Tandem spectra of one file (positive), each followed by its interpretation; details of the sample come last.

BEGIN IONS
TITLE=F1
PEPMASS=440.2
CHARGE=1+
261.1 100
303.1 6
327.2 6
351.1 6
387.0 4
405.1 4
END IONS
Best ion formula, uncertain: C21H30NO9+. This spectrum alone may not be enough to confirm it. It comes off at 33.3 min. CE 35.

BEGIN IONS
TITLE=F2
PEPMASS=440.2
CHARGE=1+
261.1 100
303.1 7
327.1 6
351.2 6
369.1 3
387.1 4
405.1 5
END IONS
Best ion formula, uncertain: C21H30NO9+. This spectrum alone may not be enough to confirm it. It comes off at 33.5 min. CE 35.

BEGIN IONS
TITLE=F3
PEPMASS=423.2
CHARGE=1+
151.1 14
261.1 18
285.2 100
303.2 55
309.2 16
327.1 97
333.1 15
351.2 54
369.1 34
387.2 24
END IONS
Best ion formula, uncertain: C21H27O9+. This spectrum alone may not be enough to confirm it. It comes off at 33.4 min. CE 35.

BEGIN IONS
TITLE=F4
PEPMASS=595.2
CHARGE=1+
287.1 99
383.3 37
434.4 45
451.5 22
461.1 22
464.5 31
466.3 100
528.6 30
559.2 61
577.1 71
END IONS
Best ion formula, uncertain: C27H31O15+. This spectrum alone may not be enough to confirm it. It comes off at 32.3 min. CE 35.

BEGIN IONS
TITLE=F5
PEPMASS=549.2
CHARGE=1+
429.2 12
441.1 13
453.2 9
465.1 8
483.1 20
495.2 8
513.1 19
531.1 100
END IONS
Best ion formula, uncertain: C26H29O13+. This spectrum alone may not be enough to confirm it. It comes off at 31.2 min. CE 35.

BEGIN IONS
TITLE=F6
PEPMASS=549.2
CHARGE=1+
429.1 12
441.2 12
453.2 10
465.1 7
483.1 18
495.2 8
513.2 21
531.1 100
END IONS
Best ion formula, uncertain: C26H29O13+. This spectrum alone may not be enough to confirm it. It comes off at 31.3 min. CE 35.

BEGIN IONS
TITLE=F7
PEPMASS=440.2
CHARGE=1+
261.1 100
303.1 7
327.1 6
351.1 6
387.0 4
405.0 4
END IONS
Best ion formula, uncertain: C21H30NO9+. This spectrum alone may not be enough to confirm it. It comes off at 33.4 min. CE 35.

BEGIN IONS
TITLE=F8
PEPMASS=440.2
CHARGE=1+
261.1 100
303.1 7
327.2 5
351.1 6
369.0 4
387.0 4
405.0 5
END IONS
Best ion formula, uncertain: C21H30NO9+. This spectrum alone may not be enough to confirm it. It comes off at 33.3 min. CE 35.

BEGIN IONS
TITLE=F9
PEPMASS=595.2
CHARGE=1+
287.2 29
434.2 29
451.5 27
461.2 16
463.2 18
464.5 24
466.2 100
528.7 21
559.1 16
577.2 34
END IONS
Best ion formula, uncertain: C27H31O15+. This spectrum alone may not be enough to confirm it. It comes off at 32.2 min. CE 35.

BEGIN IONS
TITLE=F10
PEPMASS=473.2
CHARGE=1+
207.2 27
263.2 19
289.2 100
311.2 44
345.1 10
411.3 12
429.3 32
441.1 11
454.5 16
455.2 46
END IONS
Best ion formula, uncertain: C22H33O11+. This spectrum alone may not be enough to confirm it. It comes off at 29.0 min. CE 35.

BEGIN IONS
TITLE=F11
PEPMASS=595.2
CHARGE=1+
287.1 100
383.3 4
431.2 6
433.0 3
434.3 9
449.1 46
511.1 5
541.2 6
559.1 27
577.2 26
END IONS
Best ion formula, uncertain: C27H31O15+. This spectrum alone may not be enough to confirm it. It comes off at 32.0 min. CE 35.

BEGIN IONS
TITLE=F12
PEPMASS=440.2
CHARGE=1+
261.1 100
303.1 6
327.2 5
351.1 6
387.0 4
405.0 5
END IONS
Best ion formula, uncertain: C21H30NO9+. This spectrum alone may not be enough to confirm it. It comes off at 33.3 min. CE 35.

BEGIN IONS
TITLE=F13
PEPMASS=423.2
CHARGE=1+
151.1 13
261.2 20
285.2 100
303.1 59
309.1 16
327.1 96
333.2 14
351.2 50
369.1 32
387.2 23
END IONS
Best ion formula, uncertain: C21H27O9+. This spectrum alone may not be enough to confirm it. It comes off at 33.5 min. CE 35.

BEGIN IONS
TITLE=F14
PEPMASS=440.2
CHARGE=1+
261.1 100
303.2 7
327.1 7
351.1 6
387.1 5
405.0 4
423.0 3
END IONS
Best ion formula, uncertain: C21H30NO9+. This spectrum alone may not be enough to confirm it. It comes off at 33.6 min. CE 35.

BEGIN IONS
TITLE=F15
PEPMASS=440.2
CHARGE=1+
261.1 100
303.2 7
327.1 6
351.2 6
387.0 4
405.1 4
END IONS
Best ion formula, uncertain: C21H30NO9+. This spectrum alone may not be enough to confirm it. It comes off at 33.6 min. CE 35.

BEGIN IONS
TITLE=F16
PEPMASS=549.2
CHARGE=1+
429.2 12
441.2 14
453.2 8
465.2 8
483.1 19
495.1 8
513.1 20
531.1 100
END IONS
Best ion formula, uncertain: C26H29O13+. This spectrum alone may not be enough to confirm it. It comes off at 31.2 min. CE 35.

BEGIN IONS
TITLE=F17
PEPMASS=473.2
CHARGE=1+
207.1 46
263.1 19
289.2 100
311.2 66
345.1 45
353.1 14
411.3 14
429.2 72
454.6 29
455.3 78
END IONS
Best ion formula, uncertain: C22H33O11+. This spectrum alone may not be enough to confirm it. It comes off at 29.0 min. CE 35.

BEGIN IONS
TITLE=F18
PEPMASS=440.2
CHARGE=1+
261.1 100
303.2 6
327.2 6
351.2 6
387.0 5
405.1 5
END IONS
Best ion formula, uncertain: C21H30NO9+. This spectrum alone may not be enough to confirm it. It comes off at 33.5 min. CE 35.

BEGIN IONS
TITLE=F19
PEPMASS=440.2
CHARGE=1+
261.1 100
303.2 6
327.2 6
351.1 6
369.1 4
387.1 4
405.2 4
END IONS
Best ion formula, uncertain: C21H30NO9+. This spectrum alone may not be enough to confirm it. It comes off at 33.3 min. CE 35.

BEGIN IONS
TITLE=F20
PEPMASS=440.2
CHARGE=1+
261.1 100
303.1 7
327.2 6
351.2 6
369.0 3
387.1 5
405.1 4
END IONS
Best ion formula, uncertain: C21H30NO9+. This spectrum alone may not be enough to confirm it. It comes off at 33.4 min. CE 35.

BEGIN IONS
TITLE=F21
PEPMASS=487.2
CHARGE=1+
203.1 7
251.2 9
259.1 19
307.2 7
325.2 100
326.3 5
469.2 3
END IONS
Best ion formula, uncertain: C21H36NaO11+. This spectrum alone may not be enough to confirm it. It comes off at 30.8 min. CE 35.

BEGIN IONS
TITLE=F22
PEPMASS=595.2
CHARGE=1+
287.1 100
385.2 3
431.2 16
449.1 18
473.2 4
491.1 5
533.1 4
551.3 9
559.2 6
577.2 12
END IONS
Best ion formula, uncertain: C27H31O15+. This spectrum alone may not be enough to confirm it. It comes off at 32.7 min. CE 35.

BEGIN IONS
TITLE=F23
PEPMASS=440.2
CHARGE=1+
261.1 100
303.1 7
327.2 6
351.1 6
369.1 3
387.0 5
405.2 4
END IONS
Best ion formula, uncertain: C21H30NO9+. This spectrum alone may not be enough to confirm it. It comes off at 33.5 min. CE 35.

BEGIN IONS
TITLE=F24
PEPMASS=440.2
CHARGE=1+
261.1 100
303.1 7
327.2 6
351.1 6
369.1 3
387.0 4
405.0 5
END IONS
Best ion formula, uncertain: C21H30NO9+. This spectrum alone may not be enough to confirm it. It comes off at 33.5 min. CE 35.

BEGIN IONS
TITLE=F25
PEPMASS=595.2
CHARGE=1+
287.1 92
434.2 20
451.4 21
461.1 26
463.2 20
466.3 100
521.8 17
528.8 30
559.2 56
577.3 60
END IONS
Best ion formula, uncertain: C27H31O15+. This spectrum alone may not be enough to confirm it. It comes off at 32.2 min. CE 35.

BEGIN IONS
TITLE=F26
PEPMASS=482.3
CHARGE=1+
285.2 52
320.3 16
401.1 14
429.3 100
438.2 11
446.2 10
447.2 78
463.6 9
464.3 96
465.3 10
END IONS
Best ion formula, uncertain: C21H40NO11+. This spectrum alone may not be enough to confirm it. It comes off at 30.7 min. CE 35.

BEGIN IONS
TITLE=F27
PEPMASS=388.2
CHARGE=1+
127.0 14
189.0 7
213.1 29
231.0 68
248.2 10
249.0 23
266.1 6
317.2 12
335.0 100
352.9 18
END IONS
Best ion formula, uncertain: C17H26NO9+. This spectrum alone may not be enough to confirm it. It comes off at 33.6 min. CE 35.

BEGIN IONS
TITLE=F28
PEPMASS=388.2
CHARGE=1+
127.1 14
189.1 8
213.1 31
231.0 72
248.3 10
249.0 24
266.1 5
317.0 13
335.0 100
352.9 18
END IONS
Best ion formula, uncertain: C17H26NO9+. This spectrum alone may not be enough to confirm it. It comes off at 33.7 min. CE 35.

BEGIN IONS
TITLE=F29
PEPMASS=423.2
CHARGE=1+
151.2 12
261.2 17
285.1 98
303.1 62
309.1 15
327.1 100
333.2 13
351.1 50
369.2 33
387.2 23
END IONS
Best ion formula, uncertain: C21H27O9+. This spectrum alone may not be enough to confirm it. It comes off at 33.4 min. CE 35.

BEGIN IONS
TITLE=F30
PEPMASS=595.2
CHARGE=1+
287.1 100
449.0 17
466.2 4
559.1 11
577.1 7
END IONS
Best ion formula, uncertain: C27H31O15+. This spectrum alone may not be enough to confirm it. It comes off at 32.3 min. CE 35.

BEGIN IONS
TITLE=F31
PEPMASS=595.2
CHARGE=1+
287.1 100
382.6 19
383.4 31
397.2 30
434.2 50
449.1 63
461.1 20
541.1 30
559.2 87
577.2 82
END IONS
Best ion formula, uncertain: C27H31O15+. This spectrum alone may not be enough to confirm it. It comes off at 32.0 min. CE 35.

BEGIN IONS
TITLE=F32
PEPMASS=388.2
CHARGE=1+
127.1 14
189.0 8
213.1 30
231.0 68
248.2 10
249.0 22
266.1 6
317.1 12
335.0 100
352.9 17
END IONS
Best ion formula, uncertain: C17H26NO9+. This spectrum alone may not be enough to confirm it. It comes off at 33.7 min. CE 35.

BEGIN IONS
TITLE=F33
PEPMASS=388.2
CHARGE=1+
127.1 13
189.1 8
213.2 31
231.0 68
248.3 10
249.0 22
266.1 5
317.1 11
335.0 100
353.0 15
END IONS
Best ion formula, uncertain: C17H26NO9+. This spectrum alone may not be enough to confirm it. It comes off at 33.6 min. CE 35.

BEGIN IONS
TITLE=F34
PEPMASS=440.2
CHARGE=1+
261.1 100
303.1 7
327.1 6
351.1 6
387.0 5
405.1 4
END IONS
Best ion formula, uncertain: C21H30NO9+. This spectrum alone may not be enough to confirm it. It comes off at 33.4 min. CE 35.

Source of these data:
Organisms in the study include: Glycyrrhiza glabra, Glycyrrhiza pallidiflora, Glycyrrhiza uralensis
Acquired on: LTQ-FT (Thermo Fisher Scientific)
Sample: organism: Glycyrrhiza glabra; tissue: leaf; isolate: KDRI2022_SE34_GG0001
Data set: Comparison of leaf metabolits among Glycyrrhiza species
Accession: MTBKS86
